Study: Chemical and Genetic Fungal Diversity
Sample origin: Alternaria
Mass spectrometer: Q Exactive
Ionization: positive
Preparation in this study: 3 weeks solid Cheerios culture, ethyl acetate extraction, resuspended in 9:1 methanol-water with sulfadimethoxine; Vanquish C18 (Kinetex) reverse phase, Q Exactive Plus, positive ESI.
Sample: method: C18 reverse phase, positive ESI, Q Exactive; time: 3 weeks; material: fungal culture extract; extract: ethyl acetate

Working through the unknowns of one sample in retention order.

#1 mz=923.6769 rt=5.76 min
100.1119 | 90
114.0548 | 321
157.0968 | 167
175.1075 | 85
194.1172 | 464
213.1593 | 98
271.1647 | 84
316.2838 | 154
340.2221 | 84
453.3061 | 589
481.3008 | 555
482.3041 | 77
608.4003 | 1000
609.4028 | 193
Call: Small ions: 157.0968 C7H13N2O2+, 114.0548 C5H8NO2+, 100.1119 C6H14N+.

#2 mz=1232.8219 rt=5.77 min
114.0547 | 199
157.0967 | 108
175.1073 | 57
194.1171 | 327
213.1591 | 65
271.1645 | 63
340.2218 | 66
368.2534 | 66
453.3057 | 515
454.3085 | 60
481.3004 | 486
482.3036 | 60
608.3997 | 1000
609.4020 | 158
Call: C62H110N11O14+; most likely C31H53N5O7 as [2M+NH4]+. No structure assigned. Class: Peptidomimetics. This ion alone may not settle the call.
Assigned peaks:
m/z 368.2534 C19H34N3O4+
m/z 340.2218 C17H30N3O4+
m/z 271.1645 C13H23N2O4+
m/z 213.1591 C11H21N2O2+
m/z 194.1171 C11H16NO2+
m/z 175.1073 C7H15N2O3+
m/z 157.0967 C7H13N2O2+
m/z 114.0547 C5H8NO2+

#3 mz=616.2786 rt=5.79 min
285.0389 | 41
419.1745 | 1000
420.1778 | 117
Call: Ranked ion formulas (unconfirmed): C29H48NO9P2+ (100% of fragment height).

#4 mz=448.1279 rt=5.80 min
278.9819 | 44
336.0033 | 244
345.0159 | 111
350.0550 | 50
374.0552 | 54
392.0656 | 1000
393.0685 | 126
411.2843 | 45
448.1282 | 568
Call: Likely metal adduct ion.

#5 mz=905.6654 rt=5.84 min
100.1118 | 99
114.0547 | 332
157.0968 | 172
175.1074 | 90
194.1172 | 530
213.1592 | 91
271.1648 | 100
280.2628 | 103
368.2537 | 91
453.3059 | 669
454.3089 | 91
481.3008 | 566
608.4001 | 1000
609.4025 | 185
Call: Small ions: 157.0968 C7H13N2O2+, 114.0547 C5H8NO2+, 100.1118 C6H14N+.

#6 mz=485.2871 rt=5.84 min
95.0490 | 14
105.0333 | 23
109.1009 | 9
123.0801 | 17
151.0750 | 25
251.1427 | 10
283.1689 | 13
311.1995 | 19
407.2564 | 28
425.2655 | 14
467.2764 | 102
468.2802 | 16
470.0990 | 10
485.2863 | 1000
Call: C27H42NaO6+; most likely C27H42O6 as [M+Na]+. No structure assigned.
Assigned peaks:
m/z 485.2863 C27H42NaO6+ precursor
m/z 467.2764 C27H40NaO5+ loss of H2O
m/z 425.2655 C25H38NaO4+ loss of C2H4O2
m/z 311.1995 C21H27O2+ loss of C6H15NaO4
m/z 283.1689 C19H23O2+
m/z 251.1427 C18H19O+
m/z 151.0750 C9H11O2+
m/z 123.0801 C8H11O+
m/z 109.1009 C8H13+
m/z 105.0333 C7H5O+
m/z 95.0490 C6H7O+

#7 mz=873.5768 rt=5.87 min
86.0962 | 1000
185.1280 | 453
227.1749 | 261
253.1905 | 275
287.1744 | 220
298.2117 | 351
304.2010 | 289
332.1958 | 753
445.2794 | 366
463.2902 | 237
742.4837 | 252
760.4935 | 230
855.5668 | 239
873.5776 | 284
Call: Neutral losses: H2O to 855.5668. Small ions: 86.0962 C5H12N+. Possible markers: 86.0962 (leucine or isoleucine immonium).

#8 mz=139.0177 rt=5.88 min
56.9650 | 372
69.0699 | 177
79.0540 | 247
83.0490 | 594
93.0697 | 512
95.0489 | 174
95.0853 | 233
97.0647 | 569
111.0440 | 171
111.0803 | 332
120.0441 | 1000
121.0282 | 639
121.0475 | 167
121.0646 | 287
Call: Not annotated.

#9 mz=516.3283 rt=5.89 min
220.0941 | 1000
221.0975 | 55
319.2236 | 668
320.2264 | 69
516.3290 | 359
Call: C28H47NNaO6+; most likely C28H47NO6 as [M+Na]+. No structure assigned.
Assigned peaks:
m/z 516.3290 C28H47NNaO6+ precursor
m/z 319.2236 C18H32NaO3+ loss of C10H15NO3
m/z 220.0941 C10H15NNaO3+

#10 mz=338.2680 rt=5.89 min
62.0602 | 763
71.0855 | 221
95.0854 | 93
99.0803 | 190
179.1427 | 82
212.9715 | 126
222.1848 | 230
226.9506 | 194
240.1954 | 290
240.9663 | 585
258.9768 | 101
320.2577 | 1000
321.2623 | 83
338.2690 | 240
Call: Likely the lipid NAE 18:3;O (C20H35NO3, [M+H]+).
Assigned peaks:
m/z 338.2690 C20H36NO3+ precursor
m/z 320.2577 C20H34NO2+ loss of H2O
m/z 240.1954 C14H26NO2+ loss of C6H10O
m/z 222.1848 C14H24NO+ loss of C6H12O2
m/z 179.1427 C12H19O+ loss of C8H17NO2
m/z 99.0803 C6H11O+
m/z 95.0854 C7H11+
m/z 71.0855 C5H11+
m/z 62.0602 C2H8NO+

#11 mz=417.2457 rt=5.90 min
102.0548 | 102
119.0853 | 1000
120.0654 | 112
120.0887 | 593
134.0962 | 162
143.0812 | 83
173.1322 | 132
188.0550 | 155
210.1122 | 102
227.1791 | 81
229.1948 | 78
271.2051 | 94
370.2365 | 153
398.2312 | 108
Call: C24H34NO5+; most likely C24H33NO5 as [M+H]+. No structure assigned. The selected precursor is its M+1 isotope peak.

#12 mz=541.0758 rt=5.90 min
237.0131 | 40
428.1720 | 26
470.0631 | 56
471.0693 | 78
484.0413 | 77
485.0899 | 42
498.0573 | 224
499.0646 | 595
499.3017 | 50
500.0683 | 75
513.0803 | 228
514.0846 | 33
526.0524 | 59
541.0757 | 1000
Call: C29H17O11+; most likely C29H16O11 as [M+H]+. No structure assigned.
Assigned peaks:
m/z 541.0757 C29H17O11+ precursor
m/z 513.0803 C28H17O10+ loss of CO
m/z 499.0646 C27H15O10+ loss of C2H2O
m/z 498.0573 C27H14O10+•
m/z 471.0693 C26H15O9+ loss of C3H2O2

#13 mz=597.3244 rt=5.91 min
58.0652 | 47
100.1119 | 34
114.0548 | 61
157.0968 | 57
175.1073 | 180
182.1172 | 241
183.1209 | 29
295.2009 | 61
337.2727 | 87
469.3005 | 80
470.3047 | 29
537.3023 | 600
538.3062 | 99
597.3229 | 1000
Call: C29H50NaO11+; most likely C29H50O11 as [M+Na]+. No structure assigned. This scan alone may not settle the call.
Assigned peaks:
m/z 597.3229 C29H50NaO11+ precursor
m/z 537.3023 C27H46NaO9+ loss of C2H4O2
m/z 469.3005 C22H45O10+ loss of C7H5NaO
m/z 337.2727 C21H37O3+

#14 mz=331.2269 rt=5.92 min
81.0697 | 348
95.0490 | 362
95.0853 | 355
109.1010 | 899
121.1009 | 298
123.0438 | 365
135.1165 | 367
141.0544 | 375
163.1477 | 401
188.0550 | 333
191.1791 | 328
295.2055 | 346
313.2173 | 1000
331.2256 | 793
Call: C21H31O3+; most likely C21H30O3 as [M+H]+. No structure assigned. Class: Prenol lipids.
Assigned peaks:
m/z 331.2256 C21H31O3+ precursor
m/z 295.2055 C21H27O+ loss of 2 H2O
m/z 191.1791 C14H23+ loss of C7H8O3
m/z 163.1477 C12H19+ loss of C9H12O3
m/z 141.0544 C7H9O3+ loss of C14H22
m/z 135.1165 C10H15+ loss of C11H16O3
m/z 123.0438 C7H7O2+
m/z 109.1010 C8H13+
m/z 95.0853 C7H11+
m/z 95.0490 C6H7O+
m/z 81.0697 C6H9+

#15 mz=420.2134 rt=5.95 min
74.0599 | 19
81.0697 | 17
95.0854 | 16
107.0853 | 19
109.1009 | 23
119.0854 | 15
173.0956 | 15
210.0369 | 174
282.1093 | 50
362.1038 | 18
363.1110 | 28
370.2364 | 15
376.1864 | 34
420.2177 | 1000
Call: Small ions: 119.0854 C9H11+, 109.1009 C8H13+, 107.0853 C8H11+, 95.0854 C7H11+, 81.0697 C6H9+, 74.0599 C3H8NO+.
